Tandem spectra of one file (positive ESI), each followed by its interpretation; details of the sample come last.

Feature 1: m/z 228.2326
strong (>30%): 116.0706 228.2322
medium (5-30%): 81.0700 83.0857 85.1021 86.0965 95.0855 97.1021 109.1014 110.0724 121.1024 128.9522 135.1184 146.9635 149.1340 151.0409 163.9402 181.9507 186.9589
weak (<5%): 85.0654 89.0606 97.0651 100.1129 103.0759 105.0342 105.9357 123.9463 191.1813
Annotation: Ion formula probably C14H30NO+. Retention 2.3 min.

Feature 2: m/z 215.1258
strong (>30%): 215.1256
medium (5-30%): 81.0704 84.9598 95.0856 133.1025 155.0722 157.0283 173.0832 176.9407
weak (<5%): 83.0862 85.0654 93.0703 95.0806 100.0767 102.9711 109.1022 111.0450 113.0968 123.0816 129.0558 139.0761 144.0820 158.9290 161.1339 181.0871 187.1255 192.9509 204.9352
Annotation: Ion formula probably C9H20NaO4+. This spectrum alone may not be enough to confirm it. Retention 2.3 min.

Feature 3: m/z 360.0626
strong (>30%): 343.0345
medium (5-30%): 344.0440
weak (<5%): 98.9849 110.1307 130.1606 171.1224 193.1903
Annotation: Tentative formulas, best first: C14H15N3NaO5S+, score 0.16; C17H15NO6P+, score 0.10. Retention 2.4 min.

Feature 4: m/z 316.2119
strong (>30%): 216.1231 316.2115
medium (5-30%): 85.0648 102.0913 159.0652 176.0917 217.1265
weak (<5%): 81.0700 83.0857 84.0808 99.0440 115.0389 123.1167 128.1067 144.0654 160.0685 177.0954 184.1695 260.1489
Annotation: [M+H]+ of C16H29NO5; best candidate, uncertain: COC(=O)CCC(=O)OCCN1C(C)(C)CC(O)CC1(C)C. Estimated probability 0.66. Retention 2.4 min.
Fragment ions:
316.2115 = C16H30NO5+ precursor
216.1231 = C10H18NO4+ (loss of C6H12O)
176.0917 = C7H14NO4+ (loss of C9H16O)
159.0652 = C7H11O4+ (loss of C9H19NO)
115.0389 = C5H7O3+
102.0913 = C5H12NO+
99.0440 = C5H7O2+
85.0648 = C5H9O+
84.0808 = C5H10N+
Structure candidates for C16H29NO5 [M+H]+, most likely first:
COC(=O)CCC(=O)OCCN1C(C)(C)CC(O)CC1(C)C: 0.66
C=C(CC(=O)OC)OOCCN1C(C)(C)CC(O)CC1(C)C: 0.06
COC(=O)CCC(=O)OCCN1C(C)(C)CCC(O)C1(C)C: 0.03
something else: 0.25

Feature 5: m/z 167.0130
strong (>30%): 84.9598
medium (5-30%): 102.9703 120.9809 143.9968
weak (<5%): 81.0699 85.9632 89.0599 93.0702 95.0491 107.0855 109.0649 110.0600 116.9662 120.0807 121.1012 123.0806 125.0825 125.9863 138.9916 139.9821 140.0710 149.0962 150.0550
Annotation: Likely inorganic or metal-containing ion. Estimated probability 0.80. Retention 2.4 min.

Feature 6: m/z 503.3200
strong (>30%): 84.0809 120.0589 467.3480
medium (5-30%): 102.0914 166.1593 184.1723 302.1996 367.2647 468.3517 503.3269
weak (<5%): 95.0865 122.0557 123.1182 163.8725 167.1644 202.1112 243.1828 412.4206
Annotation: Fragments with one fitting formula: 166.1593 C11H20N+, 84.0809 C5H10N+. Retention 2.5 min.

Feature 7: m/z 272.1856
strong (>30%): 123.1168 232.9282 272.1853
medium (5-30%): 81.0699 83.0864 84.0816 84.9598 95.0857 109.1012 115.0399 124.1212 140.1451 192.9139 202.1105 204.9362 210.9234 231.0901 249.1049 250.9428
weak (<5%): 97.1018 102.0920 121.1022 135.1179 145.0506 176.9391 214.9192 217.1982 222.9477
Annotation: C14H26NO4+; most likely C14H25NO4 as [M+H]+. No structure assigned. Retention 2.7 min.

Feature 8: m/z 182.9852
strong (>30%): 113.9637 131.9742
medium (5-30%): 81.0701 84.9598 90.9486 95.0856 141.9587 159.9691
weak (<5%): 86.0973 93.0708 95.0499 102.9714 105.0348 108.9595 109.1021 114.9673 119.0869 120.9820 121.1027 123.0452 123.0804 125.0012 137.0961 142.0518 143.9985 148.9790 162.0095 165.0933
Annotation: Likely inorganic or metal-containing ion. Estimated probability 0.80. Retention 2.7 min.

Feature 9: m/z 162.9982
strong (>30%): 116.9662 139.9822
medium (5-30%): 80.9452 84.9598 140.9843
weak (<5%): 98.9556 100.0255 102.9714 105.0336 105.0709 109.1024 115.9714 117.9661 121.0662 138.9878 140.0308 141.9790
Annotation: Likely inorganic or metal-containing ion. Estimated probability 0.80. Retention 2.7 min.

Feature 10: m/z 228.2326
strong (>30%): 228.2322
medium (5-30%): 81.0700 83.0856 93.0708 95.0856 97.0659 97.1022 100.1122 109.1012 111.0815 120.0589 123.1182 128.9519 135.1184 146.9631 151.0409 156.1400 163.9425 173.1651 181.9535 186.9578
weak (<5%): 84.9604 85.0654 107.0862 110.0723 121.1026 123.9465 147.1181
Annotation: Ion formula probably C14H30NO+. Retention 2.8 min.

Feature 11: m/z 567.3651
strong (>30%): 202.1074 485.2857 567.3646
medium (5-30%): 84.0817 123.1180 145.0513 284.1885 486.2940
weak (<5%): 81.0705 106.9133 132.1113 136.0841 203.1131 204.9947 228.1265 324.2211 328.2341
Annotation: C30H51N2O8+; most likely C30H50N2O8 as [M+H]+. No structure assigned. Estimated probability 0.88. Retention 2.8 min.
Fragment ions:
567.3646 = C30H51N2O8+ precursor
485.2857 = C24H41N2O8+ (loss of C6H10)
202.1074 = C9H16NO4+
145.0513 = C9H7NO+•
84.0817 = C5H10N+

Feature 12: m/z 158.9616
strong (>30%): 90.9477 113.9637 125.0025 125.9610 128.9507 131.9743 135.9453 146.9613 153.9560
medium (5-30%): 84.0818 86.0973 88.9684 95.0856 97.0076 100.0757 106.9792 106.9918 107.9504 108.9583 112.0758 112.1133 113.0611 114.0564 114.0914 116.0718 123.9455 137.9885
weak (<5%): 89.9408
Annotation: Likely inorganic or metal-containing ion. Estimated probability 0.80. Retention 2.8 min.

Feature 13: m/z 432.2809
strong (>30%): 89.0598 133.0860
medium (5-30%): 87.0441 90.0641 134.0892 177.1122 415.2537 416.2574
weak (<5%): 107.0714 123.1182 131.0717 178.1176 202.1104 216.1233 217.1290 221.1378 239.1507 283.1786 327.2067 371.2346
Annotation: Likely Nonaethylene glycol, OCCOCCOCCOCCOCCOCCOCCOCCOCCO (C18H38O10, [M+NH4]+). Likely class: Organooxygen compounds. Estimated probability 0.87. Retention 2.8 min.
Fragment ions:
415.2537 = C18H39O10+ (loss of NH3)
221.1378 = C10H21O5+ from *CCOCCOCCOCCOCCO
177.1122 = C8H17O4+ from *CCOCCOCCOCCO
133.0860 = C6H13O3+ from *CCOCCOCCO
89.0598 = C4H9O2+ from *CCOCCO
87.0441 = C4H7O2+
Structure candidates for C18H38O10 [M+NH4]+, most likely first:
Nonaethylene glycol, OCCOCCOCCOCCOCCOCCOCCOCCOCCO: 0.87
something else: 0.13

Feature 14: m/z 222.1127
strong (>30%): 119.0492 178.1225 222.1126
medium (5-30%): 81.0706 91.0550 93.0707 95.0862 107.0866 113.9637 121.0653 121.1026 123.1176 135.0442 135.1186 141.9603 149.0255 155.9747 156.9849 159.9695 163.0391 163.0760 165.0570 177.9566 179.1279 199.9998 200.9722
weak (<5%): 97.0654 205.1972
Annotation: Ion formula probably C12H16NO3+. Estimated probability 0.79. Retention 2.8 min.
Fragment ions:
222.1126 = C12H16NO3+ precursor
178.1225 = C11H16NO+ (loss of CO2)
163.0760 = C10H11O2+ (loss of C2H5NO)
163.0391 = C9H7O3+ (loss of C3H9N)
135.0442 = C8H7O2+ (loss of C4H9NO)
121.0653 = C8H9O+ (loss of C4H7NO2)
119.0492 = C8H7O+ (loss of C4H9NO2)
97.0654 = C6H9O+ (loss of C6H7NO2)
95.0862 = C7H11+ (loss of C5H5NO3)
93.0707 = C7H9+ (loss of C5H7NO3)
91.0550 = C7H7+ (loss of C5H9NO3)
81.0706 = C6H9+ (loss of C6H7NO3)

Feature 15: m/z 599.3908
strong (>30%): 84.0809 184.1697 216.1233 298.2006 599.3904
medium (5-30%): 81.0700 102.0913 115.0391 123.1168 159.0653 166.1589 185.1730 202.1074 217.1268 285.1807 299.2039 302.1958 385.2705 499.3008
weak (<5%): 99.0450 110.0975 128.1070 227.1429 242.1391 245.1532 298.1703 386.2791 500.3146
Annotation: Ion formula probably C31H55N2O9+. Estimated probability 0.67. Retention 2.9 min.
Fragment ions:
599.3904 = C31H55N2O9+ precursor
499.3008 = C25H43N2O8+ (loss of C6H12O)
385.2705 = C20H37N2O5+
302.1958 = C15H28NO5+
298.2006 = C16H28NO4+
285.1807 = C14H25N2O4+
242.1391 = C12H20NO4+
227.1429 = C16H19O+
216.1233 = C10H18NO4+
202.1074 = C9H16NO4+
184.1697 = C11H22NO+
166.1589 = C11H20N+
159.0653 = C7H11O4+
128.1070 = C7H14NO+
115.0391 = C5H7O3+
102.0913 = C5H12NO+
84.0809 = C5H10N+
81.0700 = C6H9+

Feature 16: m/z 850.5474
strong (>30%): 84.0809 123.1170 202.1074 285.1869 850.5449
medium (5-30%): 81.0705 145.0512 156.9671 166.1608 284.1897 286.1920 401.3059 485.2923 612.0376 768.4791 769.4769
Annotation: Fragments with one fitting formula: 84.0809 C5H10N+, 81.0705 C6H9+. Retention 3.0 min.

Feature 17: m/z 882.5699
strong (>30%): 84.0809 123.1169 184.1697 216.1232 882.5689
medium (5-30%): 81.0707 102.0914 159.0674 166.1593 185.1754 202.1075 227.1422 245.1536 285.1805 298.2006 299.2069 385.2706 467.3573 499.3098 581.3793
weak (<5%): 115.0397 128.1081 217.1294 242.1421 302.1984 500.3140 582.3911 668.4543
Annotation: Fragments with one fitting formula: 166.1593 C11H20N+, 84.0809 C5H10N+, 81.0707 C6H9+. Retention 3.0 min.

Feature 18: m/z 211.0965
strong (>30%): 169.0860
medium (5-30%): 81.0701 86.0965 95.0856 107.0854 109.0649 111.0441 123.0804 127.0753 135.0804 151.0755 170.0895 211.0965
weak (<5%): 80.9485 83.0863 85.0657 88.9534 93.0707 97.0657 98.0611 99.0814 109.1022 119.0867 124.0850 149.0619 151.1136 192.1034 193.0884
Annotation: C11H15O4+; most likely C11H14O4 as [M+H]+. No structure assigned. Estimated probability 0.84. Retention 3.1 min.
Fragment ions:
211.0965 = C11H15O4+ precursor
169.0860 = C9H13O3+ (loss of C2H2O)
151.0755 = C9H11O2+ (loss of C2H4O2)
135.0804 = C9H11O+ (loss of C2H4O3)
127.0753 = C7H11O2+ (loss of C4H4O2)
123.0804 = C8H11O+ (loss of C3H4O3)
111.0441 = C6H7O2+ (loss of C5H8O2)
109.0649 = C7H9O+ (loss of C4H6O3)
107.0854 = C8H11+ (loss of C3H4O4)
95.0856 = C7H11+ (loss of C4H4O4)
81.0701 = C6H9+ (loss of C5H6O4)

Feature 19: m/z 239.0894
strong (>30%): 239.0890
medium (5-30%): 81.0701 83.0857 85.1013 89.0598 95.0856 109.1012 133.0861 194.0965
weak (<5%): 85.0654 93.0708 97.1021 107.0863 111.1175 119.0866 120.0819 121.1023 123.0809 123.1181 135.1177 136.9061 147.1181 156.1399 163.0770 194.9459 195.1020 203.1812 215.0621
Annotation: Fragments with one fitting formula: 123.0809 C8H11O+, 111.1175 C8H15+, 109.1012 C8H13+, 107.0863 C8H11+, 97.1021 C7H13+, 95.0856 C7H11+, 93.0708 C7H9+, 89.0598 C4H9O2+, 85.1013 C6H13+, 85.0654 C5H9O+, 83.0857 C6H11+, 81.0701 C6H9+. Retention 3.1 min.

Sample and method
The study covers: Homo sapiens, Propionibacterium acnes
MS platform: Q Exactive
Preparation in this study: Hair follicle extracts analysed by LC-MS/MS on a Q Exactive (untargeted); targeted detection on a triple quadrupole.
Data set: hair follicles propimycin detection
Tags: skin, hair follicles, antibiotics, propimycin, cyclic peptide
